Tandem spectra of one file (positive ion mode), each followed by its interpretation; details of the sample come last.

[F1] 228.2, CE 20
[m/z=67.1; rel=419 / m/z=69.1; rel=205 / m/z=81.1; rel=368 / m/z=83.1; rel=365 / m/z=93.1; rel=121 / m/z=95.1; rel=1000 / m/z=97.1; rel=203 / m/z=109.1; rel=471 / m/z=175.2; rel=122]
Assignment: Tentative composition C13H26NO2+. This scan alone may not settle the call. RT 1674 s.

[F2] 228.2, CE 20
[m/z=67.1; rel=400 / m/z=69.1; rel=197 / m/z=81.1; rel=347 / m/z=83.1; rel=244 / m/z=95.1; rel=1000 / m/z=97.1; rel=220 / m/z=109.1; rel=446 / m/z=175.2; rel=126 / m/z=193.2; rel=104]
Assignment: Tentative composition C13H26NO2+. This scan alone may not settle the call. RT 1695 s.

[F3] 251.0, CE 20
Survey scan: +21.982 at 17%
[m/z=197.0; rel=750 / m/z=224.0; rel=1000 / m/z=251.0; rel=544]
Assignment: Likely inorganic or metal-containing ion. This scan alone may not settle the call. RT 1710 s.

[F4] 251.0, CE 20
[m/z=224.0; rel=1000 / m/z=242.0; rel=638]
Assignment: Likely inorganic or metal-containing ion. RT 1724 s.

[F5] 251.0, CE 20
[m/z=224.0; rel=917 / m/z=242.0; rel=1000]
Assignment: Likely inorganic or metal-containing ion. This scan alone may not settle the call. RT 1726 s.

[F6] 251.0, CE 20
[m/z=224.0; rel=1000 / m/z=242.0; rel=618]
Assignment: Likely inorganic or metal-containing ion. This scan alone may not settle the call. RT 1731 s.

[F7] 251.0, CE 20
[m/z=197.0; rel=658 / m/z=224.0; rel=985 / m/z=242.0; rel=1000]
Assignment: Likely inorganic or metal-containing ion. This scan alone may not settle the call. RT 1735 s.

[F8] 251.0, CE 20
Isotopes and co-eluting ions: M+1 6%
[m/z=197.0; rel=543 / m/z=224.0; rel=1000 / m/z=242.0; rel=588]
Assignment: Likely inorganic or metal-containing ion. This scan alone may not settle the call. RT 1736 s.

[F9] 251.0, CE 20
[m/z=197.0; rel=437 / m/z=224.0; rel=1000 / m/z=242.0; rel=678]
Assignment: Likely inorganic or metal-containing ion. RT 1749 s.

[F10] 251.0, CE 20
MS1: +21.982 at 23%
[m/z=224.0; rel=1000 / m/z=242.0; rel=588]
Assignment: Likely inorganic or metal-containing ion. This scan alone may not settle the call. RT 1760 s.

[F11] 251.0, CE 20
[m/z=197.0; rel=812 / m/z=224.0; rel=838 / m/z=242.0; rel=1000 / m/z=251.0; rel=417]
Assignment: Likely inorganic or metal-containing ion. This scan alone may not settle the call. RT 1774 s.

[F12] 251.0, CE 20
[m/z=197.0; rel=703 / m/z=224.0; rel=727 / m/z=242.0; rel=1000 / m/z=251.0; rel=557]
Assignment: Likely inorganic or metal-containing ion. This scan alone may not settle the call. RT 1777 s.

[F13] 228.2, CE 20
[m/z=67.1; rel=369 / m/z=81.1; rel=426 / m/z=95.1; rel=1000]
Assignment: Tentative composition C13H26NO2+. This scan alone may not settle the call. RT 1822 s.

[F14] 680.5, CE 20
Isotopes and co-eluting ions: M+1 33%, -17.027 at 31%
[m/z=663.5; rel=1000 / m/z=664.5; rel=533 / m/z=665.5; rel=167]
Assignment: Tentative composition C42H67NO4P+. RT 1830 s.

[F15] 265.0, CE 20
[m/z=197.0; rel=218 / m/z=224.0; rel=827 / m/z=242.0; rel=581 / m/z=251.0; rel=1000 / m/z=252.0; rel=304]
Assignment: Likely inorganic or metal-containing ion. This scan alone may not settle the call. RT 1839 s.

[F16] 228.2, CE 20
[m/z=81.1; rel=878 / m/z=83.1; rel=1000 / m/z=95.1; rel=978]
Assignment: Tentative composition C13H26NO2+. This scan alone may not settle the call. RT 1855 s.

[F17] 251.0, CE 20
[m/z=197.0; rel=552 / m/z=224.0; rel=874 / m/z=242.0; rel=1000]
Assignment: Likely inorganic or metal-containing ion. RT 1864 s.

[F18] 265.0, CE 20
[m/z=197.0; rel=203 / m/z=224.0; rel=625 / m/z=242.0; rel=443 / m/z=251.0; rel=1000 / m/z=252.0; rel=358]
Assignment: Likely inorganic or metal-containing ion. This scan alone may not settle the call. RT 1892 s.

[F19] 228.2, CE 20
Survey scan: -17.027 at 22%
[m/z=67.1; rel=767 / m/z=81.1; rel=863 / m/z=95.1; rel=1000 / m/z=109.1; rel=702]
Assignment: Composition C13H26NO2+; not identified further. This scan alone may not settle the call. RT 1893 s.

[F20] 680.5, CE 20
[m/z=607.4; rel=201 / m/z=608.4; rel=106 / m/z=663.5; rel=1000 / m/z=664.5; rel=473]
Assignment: Tentative composition C42H67NO4P+. RT 1923 s.

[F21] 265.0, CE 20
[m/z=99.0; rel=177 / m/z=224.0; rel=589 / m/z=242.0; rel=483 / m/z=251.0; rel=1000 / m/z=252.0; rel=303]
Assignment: Likely inorganic or metal-containing ion. This scan alone may not settle the call. RT 1933 s.

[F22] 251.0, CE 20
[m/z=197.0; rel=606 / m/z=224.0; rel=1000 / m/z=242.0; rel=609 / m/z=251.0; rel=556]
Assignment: Likely inorganic or metal-containing ion. This scan alone may not settle the call. RT 1933 s.

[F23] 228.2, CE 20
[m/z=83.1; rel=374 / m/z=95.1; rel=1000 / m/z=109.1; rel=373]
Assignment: Tentative composition C13H26NO2+. This scan alone may not settle the call. RT 1960 s.

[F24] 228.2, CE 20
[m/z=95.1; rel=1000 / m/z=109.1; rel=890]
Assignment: Tentative composition C13H26NO2+. This scan alone may not settle the call. RT 1963 s.

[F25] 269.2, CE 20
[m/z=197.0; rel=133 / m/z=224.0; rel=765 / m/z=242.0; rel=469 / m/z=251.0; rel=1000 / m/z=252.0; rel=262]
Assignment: Likely inorganic or metal-containing ion. This scan alone may not settle the call. RT 1967 s.

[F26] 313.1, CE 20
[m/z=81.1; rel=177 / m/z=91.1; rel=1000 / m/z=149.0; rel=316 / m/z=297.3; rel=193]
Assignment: Composition C19H21O4+; not identified further. This scan alone may not settle the call. RT 2011 s.

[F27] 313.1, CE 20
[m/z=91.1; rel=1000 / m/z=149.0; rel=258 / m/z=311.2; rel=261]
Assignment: Composition C19H21O4+; not identified further. This scan alone may not settle the call. RT 2028 s.

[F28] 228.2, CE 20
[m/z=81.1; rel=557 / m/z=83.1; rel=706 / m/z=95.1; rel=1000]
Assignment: Tentative composition C13H26NO2+. This scan alone may not settle the call. RT 2063 s.

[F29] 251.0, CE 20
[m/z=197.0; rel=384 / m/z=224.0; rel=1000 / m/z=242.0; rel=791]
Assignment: Likely inorganic or metal-containing ion. This scan alone may not settle the call. RT 2086 s.

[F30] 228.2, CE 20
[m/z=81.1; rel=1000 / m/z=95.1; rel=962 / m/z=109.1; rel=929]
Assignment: Tentative composition C13H26NO2+. RT 2100 s.

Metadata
Source: Homo sapiens
Mass spectrometer: Bruker Impact II QqTOF
Study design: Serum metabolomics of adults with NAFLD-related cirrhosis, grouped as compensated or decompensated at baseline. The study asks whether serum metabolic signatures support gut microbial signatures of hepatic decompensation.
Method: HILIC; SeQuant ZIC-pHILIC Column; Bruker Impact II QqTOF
Clinical group: compensated NAFLD-related cirrhosis
Material: serum
Run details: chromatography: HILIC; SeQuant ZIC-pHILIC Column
Project: Cirrhosis-related metabolomics study
